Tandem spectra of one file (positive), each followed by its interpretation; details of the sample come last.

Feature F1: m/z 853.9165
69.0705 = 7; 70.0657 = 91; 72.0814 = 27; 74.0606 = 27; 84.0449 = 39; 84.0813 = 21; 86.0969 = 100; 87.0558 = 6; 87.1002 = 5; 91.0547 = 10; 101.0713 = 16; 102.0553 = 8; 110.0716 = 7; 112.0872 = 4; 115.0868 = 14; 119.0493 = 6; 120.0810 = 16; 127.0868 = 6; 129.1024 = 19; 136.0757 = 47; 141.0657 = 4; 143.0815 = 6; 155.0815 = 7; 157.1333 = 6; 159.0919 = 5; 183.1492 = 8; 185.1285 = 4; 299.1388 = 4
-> Fragments with one fitting formula: 159.0919 C10H11N2+, 143.0815 C6H11N2O2+, 136.0757 C8H10NO+, 129.1024 C6H13N2O+, 127.0868 C6H11N2O+, 120.0810 C8H10N+, 115.0868 C5H11N2O+, 110.0716 C5H8N3+, 102.0553 C4H8NO2+, 101.0713 C4H9N2O+, 91.0547 C7H7+, 87.0558 C3H7N2O+, 86.0969 C5H12N+, 84.0813 C5H10N+, 84.0449 C4H6NO+, 74.0606 C3H8NO+, 72.0814 C4H10N+, 70.0657 C4H8N+, 69.0705 C5H9+. Possible markers: 136.0757 (tyrosine immonium), 120.0810 (phenylalanine immonium), 86.0969 (leucine or isoleucine immonium). No formula scored well. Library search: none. Elutes at 8.9 min.

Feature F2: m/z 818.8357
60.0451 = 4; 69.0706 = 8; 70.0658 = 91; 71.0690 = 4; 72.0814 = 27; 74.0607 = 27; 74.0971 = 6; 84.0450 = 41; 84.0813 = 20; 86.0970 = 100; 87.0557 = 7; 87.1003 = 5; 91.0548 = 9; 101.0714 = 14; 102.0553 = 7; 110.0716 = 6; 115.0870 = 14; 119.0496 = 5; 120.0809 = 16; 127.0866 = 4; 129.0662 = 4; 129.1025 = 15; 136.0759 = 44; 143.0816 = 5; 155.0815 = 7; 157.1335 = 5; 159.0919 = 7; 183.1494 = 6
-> Fragments with one fitting formula: 159.0919 C10H11N2+, 143.0816 C6H11N2O2+, 136.0759 C8H10NO+, 129.1025 C6H13N2O+, 120.0809 C8H10N+, 115.0870 C5H11N2O+, 110.0716 C5H8N3+, 102.0553 C4H8NO2+, 101.0714 C4H9N2O+, 91.0548 C7H7+, 87.0557 C3H7N2O+, 86.0970 C5H12N+, 84.0813 C5H10N+, 84.0450 C4H6NO+, 74.0971 C4H12N+, 74.0607 C3H8NO+, 72.0814 C4H10N+, 70.0658 C4H8N+, 69.0706 C5H9+. Possible markers: 136.0759 (tyrosine immonium), 120.0809 (phenylalanine immonium), 86.0970 (leucine or isoleucine immonium). No formula scored well. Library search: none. Elutes at 8.9 min.

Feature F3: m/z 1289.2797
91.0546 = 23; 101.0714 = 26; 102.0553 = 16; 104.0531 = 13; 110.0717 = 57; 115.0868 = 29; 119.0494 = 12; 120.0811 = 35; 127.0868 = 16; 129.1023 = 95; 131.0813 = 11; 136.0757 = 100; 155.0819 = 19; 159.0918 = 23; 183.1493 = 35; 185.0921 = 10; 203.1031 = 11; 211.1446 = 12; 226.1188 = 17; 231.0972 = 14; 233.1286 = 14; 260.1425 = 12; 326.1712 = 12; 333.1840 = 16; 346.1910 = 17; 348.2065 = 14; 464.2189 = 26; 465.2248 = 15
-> Fragments with one fitting formula: 159.0918 C10H11N2+, 155.0819 C7H11N2O2+, 136.0757 C8H10NO+, 129.1023 C6H13N2O+, 127.0868 C6H11N2O+, 120.0811 C8H10N+, 115.0868 C5H11N2O+, 110.0717 C5H8N3+, 102.0553 C4H8NO2+, 101.0714 C4H9N2O+, 91.0546 C7H7+. Possible markers: 159.0918 (tryptophan immonium), 136.0757 (tyrosine immonium), 120.0811 (phenylalanine immonium). No formula scored well. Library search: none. Elutes at 8.9 min.

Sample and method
Organism: Nostoc sp. PCC 7120
Acquired on: Q Exactive HF
Preparation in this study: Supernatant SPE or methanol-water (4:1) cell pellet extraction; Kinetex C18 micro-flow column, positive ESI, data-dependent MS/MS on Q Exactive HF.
Sample: material: cell pellet; extract: methanol-water (4:1); method: C18 reverse phase, positive ESI, Q Exactive HF
Data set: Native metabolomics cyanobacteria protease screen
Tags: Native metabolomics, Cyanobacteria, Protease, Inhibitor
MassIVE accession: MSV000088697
